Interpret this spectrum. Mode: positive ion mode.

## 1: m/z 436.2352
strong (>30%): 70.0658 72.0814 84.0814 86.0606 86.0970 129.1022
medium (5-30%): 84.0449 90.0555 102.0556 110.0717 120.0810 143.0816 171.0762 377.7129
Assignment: By mass alone: 171.0762 C7H11N2O3+, 143.0816 C6H11N2O2+, 129.1022 C6H13N2O+, 120.0810 C8H10N+, 110.0717 C5H8N3+, 102.0556 C4H8NO2+, 90.0555 C3H8NO2+, 86.0970 C5H12N+, 86.0606 C4H8NO+, 84.0814 C5H10N+, 84.0449 C4H6NO+. Energy setting: 35.
